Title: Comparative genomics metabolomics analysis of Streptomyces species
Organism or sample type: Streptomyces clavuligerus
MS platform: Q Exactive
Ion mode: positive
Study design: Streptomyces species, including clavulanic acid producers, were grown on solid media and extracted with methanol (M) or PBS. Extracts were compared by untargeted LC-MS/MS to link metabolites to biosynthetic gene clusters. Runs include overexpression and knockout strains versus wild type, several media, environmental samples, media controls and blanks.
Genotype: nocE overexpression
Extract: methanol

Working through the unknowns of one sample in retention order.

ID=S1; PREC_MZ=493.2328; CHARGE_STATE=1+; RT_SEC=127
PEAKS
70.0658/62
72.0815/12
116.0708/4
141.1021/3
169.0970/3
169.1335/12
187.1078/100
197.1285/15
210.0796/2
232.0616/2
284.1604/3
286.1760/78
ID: Fragments with one fitting formula: 169.1335 C9H17N2O+, 72.0815 C4H10N+, 70.0658 C4H8N+. Possible markers: 70.0658 (proline immonium).

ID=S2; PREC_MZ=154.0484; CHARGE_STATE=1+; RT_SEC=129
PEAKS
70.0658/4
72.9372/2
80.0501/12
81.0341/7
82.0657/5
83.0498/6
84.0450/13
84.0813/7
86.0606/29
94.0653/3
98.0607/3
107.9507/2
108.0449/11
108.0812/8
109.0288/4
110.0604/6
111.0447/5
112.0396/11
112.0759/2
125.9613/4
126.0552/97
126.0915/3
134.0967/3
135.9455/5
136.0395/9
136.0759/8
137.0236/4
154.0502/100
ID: Fragments with one fitting formula: 126.0552 C6H8NO2+, 112.0396 C5H6NO2+, 110.0604 C6H8NO+, 108.0449 C6H6NO+, 86.0606 C4H8NO+, 84.0450 C4H6NO+, 83.0498 C5H7O+.

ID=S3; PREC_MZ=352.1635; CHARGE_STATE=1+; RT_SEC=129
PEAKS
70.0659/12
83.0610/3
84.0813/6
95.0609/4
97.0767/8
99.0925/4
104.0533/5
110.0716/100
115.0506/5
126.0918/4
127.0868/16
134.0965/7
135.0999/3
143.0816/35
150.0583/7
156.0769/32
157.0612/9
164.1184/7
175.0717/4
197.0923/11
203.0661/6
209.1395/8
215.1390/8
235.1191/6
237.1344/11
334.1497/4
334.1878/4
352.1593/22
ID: Fragments with one fitting formula: 164.1184 C9H14N3+, 157.0612 C6H9N2O3+, 156.0769 C6H10N3O2+, 143.0816 C6H11N2O2+, 134.0965 C9H12N+, 127.0868 C6H11N2O+, 115.0506 C4H7N2O2+, 110.0716 C5H8N3+, 97.0767 C5H9N2+, 84.0813 C5H10N+. Possible markers: 110.0716 (histidine immonium).

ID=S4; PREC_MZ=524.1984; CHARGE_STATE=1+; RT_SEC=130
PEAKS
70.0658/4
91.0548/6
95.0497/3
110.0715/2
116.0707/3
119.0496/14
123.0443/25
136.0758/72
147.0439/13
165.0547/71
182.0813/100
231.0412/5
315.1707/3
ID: Fragments with one fitting formula: 136.0758 C8H10NO+, 123.0443 C7H7O2+, 91.0548 C7H7+. Possible markers: 136.0758 (tyrosine immonium).

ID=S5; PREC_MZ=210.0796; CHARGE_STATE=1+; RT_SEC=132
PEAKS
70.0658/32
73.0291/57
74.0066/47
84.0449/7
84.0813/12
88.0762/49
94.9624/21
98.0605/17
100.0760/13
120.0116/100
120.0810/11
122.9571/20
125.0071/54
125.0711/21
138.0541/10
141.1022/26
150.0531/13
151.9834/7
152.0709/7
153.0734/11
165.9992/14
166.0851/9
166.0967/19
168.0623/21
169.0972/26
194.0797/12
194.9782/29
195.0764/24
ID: Ion formula probably C7H16NO4S+. Confidence 0.63.
Annotated peaks: 70.0658 C4H8N+ | 73.0291 C3H5O2+ | 74.0066 C2H4NS+ | 84.0449 C4H6NO+ | 84.0813 C5H10N+ | 88.0762 C4H10NO+ | 98.0605 C5H8NO+ | 100.0760 C5H10NO+ | 120.0116 C3H6NO2S+ (C4H10O2 lost)

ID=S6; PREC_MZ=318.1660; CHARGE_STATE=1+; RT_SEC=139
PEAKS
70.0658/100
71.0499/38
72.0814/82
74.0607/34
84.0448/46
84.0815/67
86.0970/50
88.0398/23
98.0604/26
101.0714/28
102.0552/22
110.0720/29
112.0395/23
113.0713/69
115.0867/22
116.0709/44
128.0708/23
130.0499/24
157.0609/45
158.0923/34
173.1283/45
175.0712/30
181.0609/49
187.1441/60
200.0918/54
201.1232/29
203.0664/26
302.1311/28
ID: Ion formula probably C13H24N3O6+. Confidence 0.59.
Annotated peaks: 70.0658 C4H8N+ | 71.0499 C4H7O+ | 72.0814 C4H10N+ | 74.0607 C3H8NO+ | 84.0448 C4H6NO+ | 84.0815 C5H10N+ | 86.0970 C5H12N+ | 88.0398 C3H6NO2+ | 98.0604 C5H8NO+ | 101.0714 C4H9N2O+ | 102.0552 C4H8NO2+ | 110.0720 C5H8N3+ | 112.0395 C5H6NO2+ | 113.0713 C5H9N2O+ | 115.0867 C5H11N2O+ | 116.0709 C5H10NO2+ | 128.0708 C6H10NO2+ | 130.0499 C5H8NO3+ | 157.0609 C6H9N2O3+ | 158.0923 C6H12N3O2+ | 173.1283 C8H17N2O2+ | 175.0712 C6H11N2O4+ | 187.1441 C9H19N2O2+ | 200.0918 C9H14NO4+ | 201.1232 C9H17N2O3+ | 203.0664 C7H11N2O5+

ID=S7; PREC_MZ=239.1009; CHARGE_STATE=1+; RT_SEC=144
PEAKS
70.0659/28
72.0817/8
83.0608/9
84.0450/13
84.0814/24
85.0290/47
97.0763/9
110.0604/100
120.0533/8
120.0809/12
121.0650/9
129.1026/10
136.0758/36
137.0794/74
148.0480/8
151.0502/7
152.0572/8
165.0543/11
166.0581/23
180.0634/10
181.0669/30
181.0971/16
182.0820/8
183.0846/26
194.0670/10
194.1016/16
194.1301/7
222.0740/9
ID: Fragments with one fitting formula: 151.0502 C7H7N2O2+, 136.0758 C8H10NO+, 129.1026 C6H13N2O+, 121.0650 C8H9O+, 120.0809 C8H10N+, 110.0604 C6H8NO+, 97.0763 C5H9N2+, 85.0290 C4H5O2+, 84.0814 C5H10N+, 84.0450 C4H6NO+, 83.0608 C4H7N2+. Possible markers: 136.0758 (tyrosine immonium), 84.0814 (lysine or pipecolate immonium).

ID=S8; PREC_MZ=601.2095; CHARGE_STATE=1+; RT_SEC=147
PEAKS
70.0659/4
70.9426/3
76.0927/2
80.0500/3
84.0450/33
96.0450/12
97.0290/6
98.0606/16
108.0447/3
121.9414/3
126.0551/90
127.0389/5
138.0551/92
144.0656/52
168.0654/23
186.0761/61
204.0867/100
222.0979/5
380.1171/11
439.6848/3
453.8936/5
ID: [M+H]+ of C22H36N2O17; a weak lead is beta-GlcpNAc-(1->4)-GlcpA-(1->3)-GlcpNAc, CC(=O)NC1C(OC2C(C(=O)O)OC(OC3C(O)C(CO)OC(O)C3NC(C)=O)C(O)C2O)OC(CO)C(O)C1O or something close to it. Confidence 0.52.
Annotated peaks: 70.0659 C4H8N+ | 84.0450 C4H6NO+ | 96.0450 C5H6NO+ | 97.0290 C5H5O2+ | 98.0606 C5H8NO+ | 126.0551 C6H8NO2+ | 127.0389 C6H7O3+ | 138.0551 C7H8NO2+ | 144.0656 C6H10NO3+ | 168.0654 C8H10NO3+ | 186.0761 C8H12NO4+ | 204.0867 C8H14NO5+ | 222.0979 C8H16NO6+

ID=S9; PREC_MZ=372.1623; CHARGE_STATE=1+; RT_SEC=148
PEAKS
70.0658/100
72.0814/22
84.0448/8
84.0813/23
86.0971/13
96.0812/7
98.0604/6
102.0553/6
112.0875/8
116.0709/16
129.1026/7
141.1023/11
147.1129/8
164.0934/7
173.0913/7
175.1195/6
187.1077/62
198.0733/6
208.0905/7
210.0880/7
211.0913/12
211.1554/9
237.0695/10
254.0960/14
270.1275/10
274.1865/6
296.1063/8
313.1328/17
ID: Fragments with one fitting formula: 164.0934 C7H10N5+, 147.1129 C6H15N2O2+, 141.1023 C7H13N2O+, 129.1026 C6H13N2O+, 116.0709 C5H10NO2+, 112.0875 C5H10N3+, 102.0553 C4H8NO2+, 98.0604 C5H8NO+, 96.0812 C6H10N+, 86.0971 C5H12N+, 84.0813 C5H10N+, 84.0448 C4H6NO+, 72.0814 C4H10N+. Possible markers: 84.0813 (lysine or pipecolate immonium).

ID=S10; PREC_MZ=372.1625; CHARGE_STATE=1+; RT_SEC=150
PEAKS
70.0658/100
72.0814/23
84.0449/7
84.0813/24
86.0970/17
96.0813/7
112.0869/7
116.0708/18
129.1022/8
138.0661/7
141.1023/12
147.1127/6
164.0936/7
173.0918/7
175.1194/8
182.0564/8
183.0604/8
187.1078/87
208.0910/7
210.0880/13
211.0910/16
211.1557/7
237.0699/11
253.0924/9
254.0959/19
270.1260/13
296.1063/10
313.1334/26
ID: Fragments with one fitting formula: 164.0936 C7H10N5+, 147.1127 C6H15N2O2+, 141.1023 C7H13N2O+, 138.0661 C6H8N3O+, 129.1022 C6H13N2O+, 116.0708 C5H10NO2+, 112.0869 C5H10N3+, 96.0813 C6H10N+, 86.0970 C5H12N+, 84.0813 C5H10N+, 84.0449 C4H6NO+, 72.0814 C4H10N+, 70.0658 C4H8N+. Possible markers: 86.0970 (leucine or isoleucine immonium), 84.0813 (lysine or pipecolate immonium), 70.0658 (proline immonium).

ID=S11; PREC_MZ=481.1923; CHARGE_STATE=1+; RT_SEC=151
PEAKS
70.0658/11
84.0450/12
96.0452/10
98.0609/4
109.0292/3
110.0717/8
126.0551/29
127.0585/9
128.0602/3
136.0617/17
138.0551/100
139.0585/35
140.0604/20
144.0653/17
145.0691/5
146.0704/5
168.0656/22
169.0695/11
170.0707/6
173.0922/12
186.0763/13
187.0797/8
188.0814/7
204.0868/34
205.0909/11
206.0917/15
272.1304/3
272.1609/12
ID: Fragments with one fitting formula: 173.0922 C7H13N2O3+, 168.0656 C8H10NO3+, 138.0551 C7H8NO2+, 136.0617 C5H6N5+, 126.0551 C6H8NO2+, 110.0717 C5H8N3+, 84.0450 C4H6NO+, 70.0658 C4H8N+. Possible markers: 136.0617 (protonated adenine).

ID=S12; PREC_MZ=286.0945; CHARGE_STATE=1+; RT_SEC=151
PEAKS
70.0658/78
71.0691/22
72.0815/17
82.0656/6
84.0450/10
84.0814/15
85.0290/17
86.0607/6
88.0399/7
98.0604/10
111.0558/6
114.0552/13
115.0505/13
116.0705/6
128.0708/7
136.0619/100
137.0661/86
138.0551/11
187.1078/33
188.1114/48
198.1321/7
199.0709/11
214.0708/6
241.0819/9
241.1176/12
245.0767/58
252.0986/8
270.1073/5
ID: Fragments with one fitting formula: 138.0551 C7H8NO2+, 136.0619 C5H6N5+, 128.0708 C6H10NO2+, 116.0705 C5H10NO2+, 115.0505 C4H7N2O2+, 114.0552 C5H8NO2+, 111.0558 C5H7N2O+, 98.0604 C5H8NO+, 88.0399 C3H6NO2+, 86.0607 C4H8NO+, 85.0290 C4H5O2+, 84.0814 C5H10N+, 84.0450 C4H6NO+, 82.0656 C5H8N+, 72.0815 C4H10N+. Possible markers: 136.0619 (protonated adenine), 84.0814 (lysine or pipecolate immonium).

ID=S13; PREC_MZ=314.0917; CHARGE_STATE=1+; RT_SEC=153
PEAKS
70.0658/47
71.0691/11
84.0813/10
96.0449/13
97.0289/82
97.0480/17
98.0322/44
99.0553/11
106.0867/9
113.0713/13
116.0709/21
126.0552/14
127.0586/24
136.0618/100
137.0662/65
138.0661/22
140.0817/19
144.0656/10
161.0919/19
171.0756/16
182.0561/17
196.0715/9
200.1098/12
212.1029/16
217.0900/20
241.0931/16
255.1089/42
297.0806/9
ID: [M+H]+ of C11H15N5O4S; a weak lead is 5'-Deoxy-5'-(methylsulfinyl)adenosine, C[S+]([O-])CC1OC(n2cnc3c(N)ncnc32)C(O)C1O or something close to it. A better scan would help confirm this. Confidence 0.64.
Ranked candidates for C11H15N5O4S [M+H]+: 5'-Deoxy-5'-(methylsulfinyl)adenosine, C[S+]([O-])CC1OC(n2cnc3c(N)ncnc32)C(O)C1O, p=0.29 | something else, p=0.71
Annotated peaks: 70.0658 C4H8N+ | 84.0813 C5H10N+ | 96.0449 C5H6NO+ | 97.0289 C5H5O2+ | 99.0553 C4H7N2O+ | 106.0867 C4H12NO2+ | 113.0713 C5H9N2O+ | 116.0709 C5H10NO2+ | 126.0552 C6H8NO2+ | 127.0586 C7H11S+ | 136.0618 C5H6N5+ | 140.0817 C6H10N3O+ | 144.0656 C6H10NO3+ | 161.0919 C6H13N2O3+ | 171.0756 C5H9N5O2+• | 182.0561 C7H8N3O3+ | 196.0715 C8H10N3O3+ | 212.1029 C9H14N3O3+ | 241.0931 C9H13N4O4+ (C2H3NS lost) | 255.1089 C10H15N4O4+ (CHNS lost)

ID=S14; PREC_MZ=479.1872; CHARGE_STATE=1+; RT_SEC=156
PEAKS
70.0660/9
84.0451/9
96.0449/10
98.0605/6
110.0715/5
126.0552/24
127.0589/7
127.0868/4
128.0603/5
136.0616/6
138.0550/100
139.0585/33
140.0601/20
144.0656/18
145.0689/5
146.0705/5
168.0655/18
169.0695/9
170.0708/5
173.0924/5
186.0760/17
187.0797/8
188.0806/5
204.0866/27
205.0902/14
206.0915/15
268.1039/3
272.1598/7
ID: [M+H-H2O]+ of C19H32N2O13; probably (NAG)(NAM)-None, CC(=O)NC1C(OC2C(CO)OC(O)C(NC(C)=O)C2OC(C)C(=O)O)OC(CO)C(O)C1O or a near isomer. Confidence 0.77.
Ranked candidates: (NAG)(NAM)-None, CC(=O)NC1C(OC2C(CO)OC(O)C(NC(C)=O)C2OC(C)C(=O)O)OC(CO)C(O)C1O as [M+H-H2O]+, p=0.12 | (NAG)(anNAM)-None, CC(=O)NC1C(OC2C3COC(O3)C(NC(C)=O)C2OC(C)C(=O)O)OC(CO)C(O)C1O as [M+H]+, p=0.04 | something else, p=0.84
Annotated peaks: 70.0660 C4H8N+ | 84.0451 C4H6NO+ | 96.0449 C5H6NO+ | 98.0605 C5H8NO+ | 126.0552 C6H8NO2+ | 136.0616 C4H10NO4+ | 138.0550 C7H8NO2+ | 144.0656 C6H10NO3+ | 168.0655 C8H10NO3+ | 173.0924 C7H13N2O3+ | 186.0760 C8H12NO4+ | 204.0866 C8H14NO5+

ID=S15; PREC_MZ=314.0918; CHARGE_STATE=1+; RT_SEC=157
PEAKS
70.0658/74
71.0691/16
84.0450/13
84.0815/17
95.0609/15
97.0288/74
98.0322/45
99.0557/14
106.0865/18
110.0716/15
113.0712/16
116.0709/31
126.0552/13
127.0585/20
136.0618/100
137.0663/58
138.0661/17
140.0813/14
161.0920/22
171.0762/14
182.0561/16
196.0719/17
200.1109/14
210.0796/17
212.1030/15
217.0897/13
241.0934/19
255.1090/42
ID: Ion formula probably C11H16N5O4S+. A better scan would help confirm this. Confidence 0.68.
Ranked candidates for C11H15N5O4S [M+H]+: 5'-Deoxy-5'-(methylsulfinyl)adenosine, C[S+]([O-])CC1OC(n2cnc3c(N)ncnc32)C(O)C1O, p=0.30 | something else, p=0.70
Annotated peaks: 70.0658 C4H8N+ | 84.0450 C4H6NO+ | 84.0815 C5H10N+ | 95.0609 C5H7N2+ | 97.0288 C5H5O2+ | 99.0557 C4H7N2O+ | 106.0865 C4H12NO2+ | 110.0716 C5H8N3+ | 113.0712 C5H9N2O+ | 116.0709 C5H10NO2+ | 126.0552 C6H8NO2+ | 127.0585 C7H11S+ | 136.0618 C5H6N5+ | 140.0813 C6H10N3O+ | 161.0920 C6H13N2O3+ | 171.0762 C7H11N2O3+ | 182.0561 C7H8N3O3+ | 196.0719 C8H10N3O3+ | 212.1030 C9H14N3O3+ | 241.0934 C9H13N4O4+ (C2H3NS lost) | 255.1090 C10H15N4O4+ (CHNS lost)
